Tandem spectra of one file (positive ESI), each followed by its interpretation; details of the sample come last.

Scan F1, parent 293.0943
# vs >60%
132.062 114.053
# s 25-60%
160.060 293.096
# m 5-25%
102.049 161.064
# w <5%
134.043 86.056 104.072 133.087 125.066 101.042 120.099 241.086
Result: Composition C10H17N2O8+; not identified further. A better scan would help confirm this. RT 306 s.

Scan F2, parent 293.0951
# vs >60%
132.064 [C5H10NO3+]
# s 25-60%
160.061 [C6H10NO4+ (piece *CCN(CC(=O)O)CC(=O)O)] 293.091 102.049
# m 5-25%
114.050 133.074 [C8H9N2+] 103.056
# w <5%
91.057 161.065 88.031 110.062 115.048
Result: [M+H]+ of C10H16N2O8, probably EDTA, O=C(O)CN(CCN(CC(=O)O)CC(=O)O)CC(=O)O. Confidence 0.86. RT 307 s.
Structure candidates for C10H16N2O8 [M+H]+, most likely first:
  EDTA, O=C(O)CN(CCN(CC(=O)O)CC(=O)O)CC(=O)O, p=86%
  none of these, p=14%

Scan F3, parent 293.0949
# vs >60%
132.064 [C5H10NO3+]
# s 25-60%
160.061 293.093 [C10H17N2O8+ (precursor)] 114.054 [C5H8NO2+]
# m 5-25%
101.041 102.052 161.067
# w <5%
115.061 96.038 247.080 104.072 88.037 133.067 131.962 133.948
Result: [M+H]+ of C10H16N2O8; best candidate, uncertain: EDTA, O=C(O)CN(CCN(CC(=O)O)CC(=O)O)CC(=O)O. A better scan would help confirm this. Confidence 0.64. RT 308 s.
Structure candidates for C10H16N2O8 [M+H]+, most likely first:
  EDTA, O=C(O)CN(CCN(CC(=O)O)CC(=O)O)CC(=O)O, p=64%
  O=COCN(CCN(CC(=O)O)CC(=O)O)COC=O, p=6%
  O=COCN(CCN(CC(=O)O)CC(=O)O)CC(=O)O, p=4%
  CC(=O)ON(CCN(CC(=O)O)CC(=O)O)CC(=O)O, p=4%
  O=CC(O)N(CCN(CC(=O)O)CC(=O)O)CC(=O)O, p=3%
  none of these, p=19%

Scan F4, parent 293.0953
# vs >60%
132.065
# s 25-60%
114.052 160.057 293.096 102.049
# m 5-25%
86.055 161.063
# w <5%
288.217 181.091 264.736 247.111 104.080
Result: Composition C10H17N2O8+; not identified further. A better scan would help confirm this. RT 310 s.

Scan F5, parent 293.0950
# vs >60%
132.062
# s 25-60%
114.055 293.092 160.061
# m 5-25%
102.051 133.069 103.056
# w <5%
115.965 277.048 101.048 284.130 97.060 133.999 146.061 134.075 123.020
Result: Tentative composition C10H17N2O8+. A better scan would help confirm this. RT 315 s.

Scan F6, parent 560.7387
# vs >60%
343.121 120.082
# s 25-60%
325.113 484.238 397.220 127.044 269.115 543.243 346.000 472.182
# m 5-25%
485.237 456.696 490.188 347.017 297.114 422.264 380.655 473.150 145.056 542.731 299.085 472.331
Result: Mass differences fit H2O to 542.731. RT 319 s.

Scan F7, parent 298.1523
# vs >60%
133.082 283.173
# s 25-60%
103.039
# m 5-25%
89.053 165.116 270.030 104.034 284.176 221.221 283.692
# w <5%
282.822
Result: By mass alone: 104.034 C3H6NO3+, 103.039 C4H7O3+. RT 320 s.

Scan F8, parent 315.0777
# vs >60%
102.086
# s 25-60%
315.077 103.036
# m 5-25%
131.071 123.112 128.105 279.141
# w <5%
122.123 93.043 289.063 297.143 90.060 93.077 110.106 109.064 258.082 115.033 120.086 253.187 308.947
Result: Composition C10H16N2NaO8+; not identified further. Another ion of the same compound would help confirm this. Much of the strong signal is not assigned to this ion. RT 326 s.

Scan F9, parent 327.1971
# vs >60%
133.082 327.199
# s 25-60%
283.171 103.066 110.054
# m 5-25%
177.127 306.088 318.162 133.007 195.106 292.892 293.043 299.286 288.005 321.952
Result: Tentative composition C14H31O8+. A better scan would help confirm this. Much of the strong signal is not assigned to this ion. RT 328 s.

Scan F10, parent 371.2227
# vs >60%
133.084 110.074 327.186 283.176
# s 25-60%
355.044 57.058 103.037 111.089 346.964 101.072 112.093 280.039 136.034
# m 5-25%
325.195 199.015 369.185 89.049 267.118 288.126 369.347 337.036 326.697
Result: Tentative composition C16H35O9+. A better scan would help confirm this. Much of the strong signal is not assigned to this ion. RT 337 s.

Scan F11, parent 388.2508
# vs >60%
371.228 [C16H35O9+ (NH3 lost)]
# m 5-25%
133.084 [C6H13O3+ (piece *CCOCCOCCO)] 372.224 [C15H34NO9+ (CH4 lost)] 327.201 [C14H31O8+ (piece *OCCOCCOCCOCCOCCOCCOCCO)] 283.172 [C12H27O7+ (piece *OCCOCCOCCOCCOCCOCCO)]
# w <5%
89.055 328.206 329.212 271.207 272.181
Result: [M+NH4]+ of C16H34O9, probably Octaethylene glycol, OCCOCCOCCOCCOCCOCCOCCOCCO. Confidence 0.86. RT 337 s.
Structure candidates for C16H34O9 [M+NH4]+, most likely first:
  Octaethylene glycol, OCCOCCOCCOCCOCCOCCOCCOCCO, p=86%
  none of these, p=14%

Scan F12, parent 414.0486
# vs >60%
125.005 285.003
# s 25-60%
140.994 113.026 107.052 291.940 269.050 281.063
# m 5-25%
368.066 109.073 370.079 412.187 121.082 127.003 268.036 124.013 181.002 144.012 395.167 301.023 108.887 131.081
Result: By mass alone: 131.081 C5H11N2O2+, 127.003 C5H3O4+. RT 339 s.

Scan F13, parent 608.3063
# vs >60%
415.250 [C18H39O10+]
# m 5-25%
608.305 [C24H50NO16+ (precursor)] 416.261 [C21H38NO7+]
# w <5%
417.242 315.079 327.225 157.086 123.070 492.739 584.741
Result: C24H50NO16+; most likely C24H46O16 as [M+NH4]+. No structure assigned. A better scan would help confirm this. Confidence 0.88. RT 344 s.
Structure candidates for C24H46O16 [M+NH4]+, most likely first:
  O=C(O)C1OC(OCCOCCOCCOCCOCCOCCOCCOCCOCCO)C(O)C(O)C1O (in silico), p=15%
  none of these, p=85%

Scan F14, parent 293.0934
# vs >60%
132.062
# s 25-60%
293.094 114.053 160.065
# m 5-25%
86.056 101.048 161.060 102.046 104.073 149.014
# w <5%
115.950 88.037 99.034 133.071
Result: Tentative composition C10H17N2O8+. A better scan would help confirm this. RT 346 s.

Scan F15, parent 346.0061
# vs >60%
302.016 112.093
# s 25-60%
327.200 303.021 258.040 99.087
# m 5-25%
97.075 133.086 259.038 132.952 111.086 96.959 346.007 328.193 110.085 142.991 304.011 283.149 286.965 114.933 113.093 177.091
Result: Mass differences fit CO2 to 302.016. By mass alone: 97.075 C5H9N2+. RT 347 s.

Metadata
Species: Homo sapiens
Acquired on: micrOTOF-Q II
Study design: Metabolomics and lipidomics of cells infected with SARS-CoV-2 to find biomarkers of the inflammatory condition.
Method: HPLC-MS, micrOTOF-Q II
Study: Study on the metabolomics and lipidomics approach of cells infected by SARS-CoV-2 virus (Brazil)
